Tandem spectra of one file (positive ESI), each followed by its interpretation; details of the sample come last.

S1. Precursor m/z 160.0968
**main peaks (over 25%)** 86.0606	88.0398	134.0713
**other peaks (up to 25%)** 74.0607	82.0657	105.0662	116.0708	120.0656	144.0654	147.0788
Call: C7H14NO3+; most likely C7H13NO3 as [M+H]+. No structure assigned. Estimated probability 0.83. It comes off at 199 s.
Assigned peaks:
  74.0607: C3H8NO+ loss of C4H6O2
  82.0657: C5H8N+ loss of C2H6O3
  86.0606: C4H8NO+ loss of C3H6O2
  88.0398: C3H6NO2+ loss of C4H8O
  116.0708: C5H10NO2+ loss of C2H4O
  120.0656: C4H10NO3+ loss of C3H4
  144.0654: C6H10NO3+ loss of CH4

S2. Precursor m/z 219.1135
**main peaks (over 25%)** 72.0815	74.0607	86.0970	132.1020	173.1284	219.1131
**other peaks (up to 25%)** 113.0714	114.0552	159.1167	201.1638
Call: C12H15N2O2+; most likely C12H14N2O2 as [M+H]+. No structure assigned. It comes off at 196 s.

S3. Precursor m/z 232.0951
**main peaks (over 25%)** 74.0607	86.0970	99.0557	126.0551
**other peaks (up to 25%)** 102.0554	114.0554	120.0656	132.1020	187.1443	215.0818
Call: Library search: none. No confident formula. By mass alone: 126.0551 C6H8NO2+, 114.0554 C5H8NO2+, 102.0554 C4H8NO2+, 99.0557 C4H7N2O+, 86.0970 C5H12N+. It comes off at 198 s.

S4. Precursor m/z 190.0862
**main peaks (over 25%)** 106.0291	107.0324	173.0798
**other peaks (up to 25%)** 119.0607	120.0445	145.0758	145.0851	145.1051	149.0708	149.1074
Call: Ion formula C11H12NO2+; adduct and structure open. This scan alone may not settle the call. Much of the strong signal is not assigned to this ion. It comes off at 195 s.

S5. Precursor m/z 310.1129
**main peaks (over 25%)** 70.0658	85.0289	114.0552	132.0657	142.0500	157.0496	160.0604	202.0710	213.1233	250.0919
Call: C11H20NO9+; most likely C11H19NO9 as [M+H]+. No structure assigned. Estimated probability 0.89. It comes off at 200 s.
Assigned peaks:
  70.0658: C4H8N+
  85.0289: C4H5O2+
  114.0552: C5H8NO2+
  132.0657: C5H10NO3+
  142.0500: C6H8NO3+
  157.0496: C7H9O4+
  160.0604: C6H10NO4+
  202.0710: C8H12NO5+
  250.0919: C9H16NO7+ loss of C2H4O2

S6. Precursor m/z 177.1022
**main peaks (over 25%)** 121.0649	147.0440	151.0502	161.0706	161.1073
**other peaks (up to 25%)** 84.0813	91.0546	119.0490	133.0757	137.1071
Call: Ion formula probably C10H13N2O+. It comes off at 195 s.

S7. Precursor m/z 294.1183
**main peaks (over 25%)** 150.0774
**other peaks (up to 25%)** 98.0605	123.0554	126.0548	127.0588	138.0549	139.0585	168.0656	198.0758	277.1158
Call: Ion formula C11H20NO8+; adduct and structure open. This scan alone may not settle the call. It comes off at 198 s.

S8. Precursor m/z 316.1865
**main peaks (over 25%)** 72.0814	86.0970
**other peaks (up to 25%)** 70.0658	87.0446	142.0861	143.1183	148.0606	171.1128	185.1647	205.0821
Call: C14H26N3O5+; most likely C14H25N3O5 as [M+H]+. No structure assigned. Estimated probability 0.76. It comes off at 200 s.
Assigned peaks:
  70.0658: C4H8N+
  72.0814: C4H10N+
  86.0970: C5H12N+
  87.0446: C4H7O2+
  142.0861: C7H12NO2+
  143.1183: C7H15N2O+
  148.0606: C5H10NO4+
  171.1128: C8H15N2O2+
  185.1647: C10H21N2O+
  205.0821: C7H13N2O5+

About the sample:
Instrument: Q Exactive
Sample: medium: modified maltose-yeast extract-malt extract agar; run type: medium control
Dataset: Metabolomics of plant pathogen Streptomyces sp. 11-1-2
